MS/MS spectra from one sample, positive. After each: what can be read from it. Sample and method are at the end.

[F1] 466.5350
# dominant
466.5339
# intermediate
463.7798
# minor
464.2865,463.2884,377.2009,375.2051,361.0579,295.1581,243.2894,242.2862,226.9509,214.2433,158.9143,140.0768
Ion formula probably C32H68N+. This scan alone may not settle the call. tR 12.3 min.

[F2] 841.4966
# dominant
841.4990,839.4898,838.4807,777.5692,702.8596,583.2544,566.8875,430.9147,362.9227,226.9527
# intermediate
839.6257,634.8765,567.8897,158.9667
Ion formula probably C46H72NaO12+. The selected precursor is its M+2 isotope peak. tR 12.5 min.

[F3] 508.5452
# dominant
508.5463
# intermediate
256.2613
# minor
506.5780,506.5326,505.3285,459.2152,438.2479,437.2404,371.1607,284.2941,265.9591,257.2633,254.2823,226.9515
Ion formula probably C34H70NO+. tR 12.1 min.

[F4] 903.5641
# dominant
903.5605 [C55H75N4O7+ precursor],661.3016 [C39H41N4O6+],575.2644 [C35H35N4O4+],226.9517
# intermediate
770.8464,663.3130,662.3042,634.8793,576.2731,515.2420,498.8976,473.2311,430.9122,362.9229
Likely formula C55H74N4O7 ([M+H]+, ion C55H75N4O7+). Class: Tetrapyrroles and derivatives. This scan alone may not settle the call. tR 12.1 min.
Chance of each structure for C55H74N4O7 [M+H]+: C=Cc1c(C)c2cc3nc(c4c5nc(cc6[nH]c(cc1[nH]2)c(C)c6CC)C(C)=C5C(=O)OC4(O)C(=O)OC)C(CCC(=O)OCC=C(C)CCCC(C)CCCC(C)CCCC(C)C)C3C: 0.09 | CCC1=C(C)C2=NC1=CC1=C(C)C3=C(O)C(O)(C(=O)OC)C(=C4NC(=CC5=NC(=C2)C(C(C)=O)=C5C)C(C)C4CCC(=O)OCC=C(C)CCCC(C)CCCC(C)CCCC(C)C)C3=N1: 0.03 | not listed: 0.88

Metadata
Species: Cyanobacteria
Acquired on: maXis
Preparation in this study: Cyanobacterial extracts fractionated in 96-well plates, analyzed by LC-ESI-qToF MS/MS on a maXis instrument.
This injection: method: LC-ESI-qToF MS/MS, maXis
Title: Cyanobacteria
